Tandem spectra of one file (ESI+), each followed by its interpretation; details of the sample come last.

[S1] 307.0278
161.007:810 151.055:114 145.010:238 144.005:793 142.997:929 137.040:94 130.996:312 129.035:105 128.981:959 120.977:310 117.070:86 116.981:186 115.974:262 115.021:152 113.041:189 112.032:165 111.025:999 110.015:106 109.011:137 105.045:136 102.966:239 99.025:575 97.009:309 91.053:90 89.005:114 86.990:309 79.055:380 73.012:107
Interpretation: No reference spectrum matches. Candidate ion formulas, none certain: C11H15O6S2+, score 0.23; C14H11O6S+, score 0.15. Mass differences fit C6H8O6 to 130.996. Small ions: 142.997 C5H3O5+, 79.055 C6H7+. Retention time: 381 s.

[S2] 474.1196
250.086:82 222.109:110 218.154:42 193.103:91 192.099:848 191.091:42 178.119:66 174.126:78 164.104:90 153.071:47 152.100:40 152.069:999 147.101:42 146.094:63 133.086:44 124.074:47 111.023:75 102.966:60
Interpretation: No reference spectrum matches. Candidate ion formulas, none certain: C19H24NO13+, score 0.12; C26H20NO8+, score 0.08. Retention time: 342 s.

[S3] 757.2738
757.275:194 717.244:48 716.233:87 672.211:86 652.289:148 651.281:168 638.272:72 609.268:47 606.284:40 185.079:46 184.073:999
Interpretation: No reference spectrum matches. Candidate ion formulas, none certain: C42H42N2NaO10+, score 0.21. Retention time: 524 s.

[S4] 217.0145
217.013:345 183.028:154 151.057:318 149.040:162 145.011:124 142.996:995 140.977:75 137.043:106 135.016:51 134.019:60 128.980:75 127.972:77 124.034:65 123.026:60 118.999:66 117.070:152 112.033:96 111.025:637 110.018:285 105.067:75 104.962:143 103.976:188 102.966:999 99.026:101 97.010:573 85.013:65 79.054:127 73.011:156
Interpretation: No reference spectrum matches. Candidate ion formulas, none certain: C12H9S2+, score 0.20. Mass differences fit H2S to 183.028. Small ions: 142.996 C5H3O5+. Retention time: 370 s.

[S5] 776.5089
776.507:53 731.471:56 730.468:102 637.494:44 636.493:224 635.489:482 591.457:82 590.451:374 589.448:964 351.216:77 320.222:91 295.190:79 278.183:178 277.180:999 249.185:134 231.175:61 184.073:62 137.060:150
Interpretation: Best ion formula, uncertain: C40H75NO11P+. Estimated probability 0.57. Retention time: 553 s.
Fragment ions: 776.507 = C40H75NO11P+ precursor; 730.468 = C38H69NO10P+ (C2H6O lost); 635.489 = C38H67O7+; 589.448 = C36H61O6+; 351.216 = C20H31O5+; 320.222 = C19H30NO3+; 295.190 = C17H27O4+; 277.180 = C17H25O3+; 249.185 = C16H25O2+; 231.175 = C16H23O+; 137.060 = C8H9O2+

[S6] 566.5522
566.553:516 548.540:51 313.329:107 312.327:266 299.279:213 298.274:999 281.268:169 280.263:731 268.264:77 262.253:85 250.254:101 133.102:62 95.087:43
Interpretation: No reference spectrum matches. Candidate ion formulas, none certain: C36H72NO3+, score 0.89. If right, neutral C36H71NO3, [M+H]+. Assuming C36H72NO3+: assigned ions: 548.540 C36H70NO2+, 312.327 C20H42NO+, 298.274 C18H36NO2+, 280.263 C18H34NO+, 268.264 C17H34NO+, 262.253 C18H32N+, 250.254 C17H32N+, 133.102 C10H13+, 95.087 C7H11+. Retention time: 517 s.

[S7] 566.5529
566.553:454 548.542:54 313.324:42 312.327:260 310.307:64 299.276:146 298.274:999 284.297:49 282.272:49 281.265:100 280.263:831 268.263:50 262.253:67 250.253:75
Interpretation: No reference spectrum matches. Candidate ion formulas, none certain: C36H72NO3+, score 0.84. If right, neutral C36H71NO3, [M+H]+. Assuming C36H72NO3+: main product ions: 548.542 C36H70NO2+, 312.327 C20H42NO+, 310.307 C20H40NO+, 298.274 C18H36NO2+, 284.297 C18H38NO+, 280.263 C18H34NO+, 268.263 C17H34NO+, 262.253 C18H32N+, 250.253 C17H32N+. Retention time: 542 s.

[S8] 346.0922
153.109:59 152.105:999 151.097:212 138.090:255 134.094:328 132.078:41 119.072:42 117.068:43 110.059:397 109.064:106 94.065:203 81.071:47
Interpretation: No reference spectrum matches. Candidate ion formulas, none certain: C17H16NO7+, score 0.73. If right, neutral C17H15NO7, [M+H]+. Assuming C17H16NO7+: fragments: 134.094 C9H12N+, 117.068 C9H9+, 110.059 C6H8NO+, 109.064 C7H9O+, 94.065 C6H8N+, 81.071 C6H9+. Retention time: 376 s.

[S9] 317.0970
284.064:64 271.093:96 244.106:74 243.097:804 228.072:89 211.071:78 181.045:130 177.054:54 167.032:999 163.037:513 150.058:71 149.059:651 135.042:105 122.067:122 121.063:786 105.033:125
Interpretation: Best ion formula, uncertain: C17H17O6+. Estimated probability 0.72. Retention time: 352 s.
Fragment ions: 271.093 = C16H15O4+ (CH2O2 lost); 177.054 = C10H9O3+; 167.032 = C8H7O4+; 163.037 = C9H7O3+; 149.059 = C9H9O2+; 135.042 = C8H7O2+; 121.063 = C8H9O+; 105.033 = C7H5O+

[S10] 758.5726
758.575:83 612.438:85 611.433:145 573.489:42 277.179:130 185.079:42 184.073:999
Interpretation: Likely formula C42H80NO8P ([M+H]+, ion C42H81NO8P+). Class: Glycerophospholipids. Estimated probability 0.83. Retention time: 532 s.
Fragment ions: 758.575 = C42H81NO8P+ precursor; 573.489 = C37H65O4+; 277.179 = C17H25O3+

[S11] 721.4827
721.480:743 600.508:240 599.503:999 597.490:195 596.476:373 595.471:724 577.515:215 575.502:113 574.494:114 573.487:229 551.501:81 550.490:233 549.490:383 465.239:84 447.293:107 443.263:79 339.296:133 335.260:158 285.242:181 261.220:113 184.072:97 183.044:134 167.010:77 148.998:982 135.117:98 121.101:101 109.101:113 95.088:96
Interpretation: [M+Na]+ of C39H71O8P; probably CCC=CCC=CCC=CCCCCCCCC(=O)OC(COC(=O)CCCCCCCCCCCCCCC)COP(=O)(O)OCC or a near isomer. Class: Glycerophospholipids. Estimated probability 0.88. Retention time: 585 s.
Fragment ions: 721.480 = C39H71NaO8P+ precursor; 599.503 = C37H68NaO4+; 335.260 = C21H35O3+; 285.242 = C17H33O3+; 183.044 = C12H7O2+; 135.117 = C10H15+; 121.101 = C9H13+; 109.101 = C8H13+
Ranked candidates for C39H71O8P [M+Na]+: CCC=CCC=CCC=CCCCCCCCC(=O)OC(COC(=O)CCCCCCCCCCCCCCC)COP(=O)(O)OCC (21%); CCCC=CCC=CCCCCCCCC(=O)OC(COC(=O)CCCCCCCC=CCCCCCCCC)COP(=O)(O)OCC (4%); CCC=CCC=CCC=CCCCCCCCCCC(=O)OC(COC(=O)CCCCCCCCCCCCC)COP(=O)(O)OCC (3%); not listed (72%)

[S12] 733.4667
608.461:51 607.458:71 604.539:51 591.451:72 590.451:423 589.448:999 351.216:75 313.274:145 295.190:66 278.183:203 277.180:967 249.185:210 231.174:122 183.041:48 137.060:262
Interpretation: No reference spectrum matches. Formula: undetermined. Retention time: 593 s.

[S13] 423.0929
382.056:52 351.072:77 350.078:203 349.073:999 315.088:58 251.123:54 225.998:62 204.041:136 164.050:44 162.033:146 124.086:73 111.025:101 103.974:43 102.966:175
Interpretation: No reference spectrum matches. Candidate ion formulas, none certain: C20H23O6S2+, score 0.16. Retention time: 384 s.

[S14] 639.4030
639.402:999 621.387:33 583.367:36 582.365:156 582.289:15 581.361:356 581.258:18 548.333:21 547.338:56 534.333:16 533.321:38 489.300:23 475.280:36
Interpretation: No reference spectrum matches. Candidate ion formulas, none certain: C42H55O5+, score 0.20. Retention time: 521 s.

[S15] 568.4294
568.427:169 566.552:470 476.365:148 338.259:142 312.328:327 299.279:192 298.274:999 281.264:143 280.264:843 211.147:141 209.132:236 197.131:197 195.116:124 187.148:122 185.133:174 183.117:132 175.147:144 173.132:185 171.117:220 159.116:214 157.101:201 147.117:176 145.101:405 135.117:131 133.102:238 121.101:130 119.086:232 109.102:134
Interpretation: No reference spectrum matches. Formula: undetermined. Small ions: 109.102 C8H13+. Retention time: 586 s.

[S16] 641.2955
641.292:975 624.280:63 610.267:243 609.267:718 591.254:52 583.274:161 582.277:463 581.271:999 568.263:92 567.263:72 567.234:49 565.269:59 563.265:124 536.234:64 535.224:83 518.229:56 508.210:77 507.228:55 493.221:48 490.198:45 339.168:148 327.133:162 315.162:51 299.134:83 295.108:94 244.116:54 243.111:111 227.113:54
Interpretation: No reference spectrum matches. Formula: undetermined. Mass differences fit CH4O to 609.267, C2H4O2 to 581.271. Retention time: 433 s.

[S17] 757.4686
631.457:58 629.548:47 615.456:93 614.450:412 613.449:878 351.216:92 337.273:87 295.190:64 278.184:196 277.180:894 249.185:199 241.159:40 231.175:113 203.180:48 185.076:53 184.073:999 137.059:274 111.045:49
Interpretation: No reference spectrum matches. Candidate ion formulas, none certain: C40H69O13+, score 0.26; C38H70NaO13+, score 0.12. Retention time: 561 s.

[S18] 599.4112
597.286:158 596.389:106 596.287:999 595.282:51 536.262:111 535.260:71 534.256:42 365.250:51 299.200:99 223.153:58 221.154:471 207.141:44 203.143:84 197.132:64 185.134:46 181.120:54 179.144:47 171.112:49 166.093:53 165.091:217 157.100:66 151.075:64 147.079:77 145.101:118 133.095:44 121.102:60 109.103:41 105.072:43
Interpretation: Best ion formula, uncertain: C40H55O4+. A better scan would help confirm this. Some main peaks are unassigned, so the spectrum may be mixed. Retention time: 530 s.

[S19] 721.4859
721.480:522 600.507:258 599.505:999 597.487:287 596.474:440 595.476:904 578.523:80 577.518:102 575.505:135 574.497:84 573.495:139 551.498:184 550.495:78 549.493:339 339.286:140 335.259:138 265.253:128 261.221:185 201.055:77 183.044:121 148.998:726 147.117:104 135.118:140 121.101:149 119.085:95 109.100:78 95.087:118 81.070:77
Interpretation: Likely formula C39H71O8P ([M+Na]+, ion C39H71NaO8P+). Estimated probability 0.85. Retention time: 550 s.
Fragment ions: 721.480 = C39H71NaO8P+ precursor; 599.505 = C37H68NaO4+; 597.487 = C37H66NaO4+; 549.493 = C37H66NaO+; 335.259 = C21H35O3+; 265.253 = C18H33O+; 201.055 = C12H9O3+; 183.044 = C12H7O2+; 147.117 = C11H15+; 135.118 = C10H15+; 121.101 = C9H13+; 81.070 = C6H9+
Ranked candidates for C39H71O8P [M+Na]+: CCC=CCC=CCC=CCCCCCCCC(=O)OC(COC(=O)CCCCCCCCCCCCCCC)COP(=O)(O)OCC (30%); CCCCCC=CCCCCCCCC(=O)OCC(COP(=O)(O)OCC)OC(=O)CCCCCCCC=CCC=CCCCCCC (5%); CCC=CCC=CCC=CCCCCCCCCCC(=O)OC(COC(=O)CCCCCCCCCCCCC)COP(=O)(O)OCC (4%); not listed (61%)

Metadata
Source given for the study: food metagenome
Instrument: maXis
This injection: extract: ethanol-water (19:1); food category: food_source_plant; method: C18 reverse phase UHPLC, ESI positive, Bruker maXis impact HD; setting: solid material, frozen; material: Green_garlic_tops
Study: GFOP - Food - Beverage - Data set 1
